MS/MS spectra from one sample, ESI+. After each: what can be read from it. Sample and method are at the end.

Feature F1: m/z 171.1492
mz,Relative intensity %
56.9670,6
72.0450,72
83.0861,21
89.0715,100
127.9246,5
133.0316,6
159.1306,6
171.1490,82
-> By mass alone: 89.0715 C3H9N2O+, 83.0861 C6H11+, 72.0450 C3H6NO+. No formula scored well. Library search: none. Observed at 4 s.

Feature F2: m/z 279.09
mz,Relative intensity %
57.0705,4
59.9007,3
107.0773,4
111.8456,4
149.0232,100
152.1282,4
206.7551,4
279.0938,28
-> No formula scored well. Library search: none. Observed at 21 s.

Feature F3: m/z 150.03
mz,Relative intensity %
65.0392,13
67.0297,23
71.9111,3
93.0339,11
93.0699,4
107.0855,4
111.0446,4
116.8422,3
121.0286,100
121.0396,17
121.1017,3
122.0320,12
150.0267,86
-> By mass alone: 93.0339 C6H5O+, 67.0297 C3H3N2+. No formula scored well. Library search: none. Observed at 25 s.

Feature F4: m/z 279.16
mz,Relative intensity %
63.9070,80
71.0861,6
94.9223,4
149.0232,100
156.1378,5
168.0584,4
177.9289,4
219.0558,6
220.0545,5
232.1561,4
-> By mass alone: 149.0232 C8H5O3+, 71.0861 C5H11+. Possible markers: 149.0232 (phthalate). No formula scored well. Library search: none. Observed at 36 s.

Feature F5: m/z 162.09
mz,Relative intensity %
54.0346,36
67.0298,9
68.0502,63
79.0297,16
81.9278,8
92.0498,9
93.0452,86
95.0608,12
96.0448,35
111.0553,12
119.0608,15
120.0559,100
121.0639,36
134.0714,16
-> By mass alone: 134.0714 C7H8N3+, 120.0559 C6H6N3+, 119.0608 C7H7N2+, 96.0448 C5H6NO+, 95.0608 C5H7N2+, 93.0452 C5H5N2+, 92.0498 C6H6N+. No formula scored well. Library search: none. Observed at 42 s.

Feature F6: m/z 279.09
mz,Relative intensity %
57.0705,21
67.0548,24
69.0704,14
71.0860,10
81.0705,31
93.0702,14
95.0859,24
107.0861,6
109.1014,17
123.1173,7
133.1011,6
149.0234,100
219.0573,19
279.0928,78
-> By mass alone: 133.1011 C10H13+, 123.1173 C9H15+, 109.1014 C8H13+, 107.0861 C8H11+, 95.0859 C7H11+, 93.0702 C7H9+, 81.0705 C6H9+, 71.0860 C5H11+, 69.0704 C5H9+, 67.0548 C5H7+. No formula scored well. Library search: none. Observed at 49 s.

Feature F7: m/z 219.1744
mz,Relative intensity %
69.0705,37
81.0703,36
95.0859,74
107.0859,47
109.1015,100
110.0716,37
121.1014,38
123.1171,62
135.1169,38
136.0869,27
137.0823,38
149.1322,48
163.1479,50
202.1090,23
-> By mass alone: 163.1479 C12H19+, 149.1322 C11H17+, 135.1169 C10H15+, 123.1171 C9H15+, 121.1014 C9H13+, 109.1015 C8H13+, 107.0859 C8H11+, 95.0859 C7H11+, 81.0703 C6H9+, 69.0705 C5H9+. No formula scored well. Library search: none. Observed at 49 s.

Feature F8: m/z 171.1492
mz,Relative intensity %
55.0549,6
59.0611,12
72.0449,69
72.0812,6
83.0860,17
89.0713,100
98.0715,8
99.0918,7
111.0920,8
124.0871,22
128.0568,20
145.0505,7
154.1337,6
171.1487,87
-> By mass alone: 111.0920 C6H11N2+, 99.0918 C5H11N2+, 98.0715 C4H8N3+, 89.0713 C3H9N2O+, 83.0860 C6H11+, 72.0812 C4H10N+, 72.0449 C3H6NO+. No formula scored well. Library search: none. Observed at 49 s.

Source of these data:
Organism or sample type: Euphorbiaceae
Acquired on: Q-Exactive Plus
Preparation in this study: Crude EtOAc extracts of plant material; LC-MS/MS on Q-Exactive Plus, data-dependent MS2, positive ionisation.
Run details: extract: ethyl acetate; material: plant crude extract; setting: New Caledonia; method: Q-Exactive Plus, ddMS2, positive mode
Study: New Caledonian Euphorbiaceae part2
Repository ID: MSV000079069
